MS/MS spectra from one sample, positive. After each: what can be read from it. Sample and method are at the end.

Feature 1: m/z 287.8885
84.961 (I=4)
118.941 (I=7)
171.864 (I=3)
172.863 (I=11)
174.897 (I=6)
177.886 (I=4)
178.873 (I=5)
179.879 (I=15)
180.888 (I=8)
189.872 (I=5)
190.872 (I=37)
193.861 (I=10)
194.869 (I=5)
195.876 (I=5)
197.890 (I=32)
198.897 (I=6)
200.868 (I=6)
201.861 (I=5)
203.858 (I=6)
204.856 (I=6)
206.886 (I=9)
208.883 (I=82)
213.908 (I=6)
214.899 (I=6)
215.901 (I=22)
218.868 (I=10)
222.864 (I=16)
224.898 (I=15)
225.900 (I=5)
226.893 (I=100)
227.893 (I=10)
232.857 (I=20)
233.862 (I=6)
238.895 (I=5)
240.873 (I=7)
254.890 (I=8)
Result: Likely inorganic or metal-containing ion. Eluted at 13.3 min.

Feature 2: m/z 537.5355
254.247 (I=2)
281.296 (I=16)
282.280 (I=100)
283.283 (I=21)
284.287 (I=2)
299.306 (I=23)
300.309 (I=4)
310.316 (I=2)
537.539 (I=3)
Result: Tentatively N-[2-(hexadecanoylamino)ethyl]hexadecanamide, CCCCCCCCCCCCCCCC(=O)NCCNC(=O)CCCCCCCCCCCCCCC or a related isomer (C34H68N2O2, [M+H]+). Likely class: Fatty Acyls. Eluted at 12.0 min.
Ranked candidates for C34H68N2O2 [M+H]+: N-[2-(hexadecanoylamino)ethyl]hexadecanamide, CCCCCCCCCCCCCCCC(=O)NCCNC(=O)CCCCCCCCCCCCCCC 0.68 | other 0.32
Peaks: 537.539 = precursor | 299.306 = C18H39N2O+ | 282.280 = C18H36NO+ | 281.296 = C18H37N2+

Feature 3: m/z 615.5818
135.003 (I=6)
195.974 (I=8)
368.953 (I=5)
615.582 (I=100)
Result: Likely inorganic or metal-containing ion. Eluted at 12.3 min.

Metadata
Acquired on: maXis
Run type: blank
Method: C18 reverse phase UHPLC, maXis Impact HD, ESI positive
Dataset: Sytem wide MS class 2018 Food group 3 coffee
Repository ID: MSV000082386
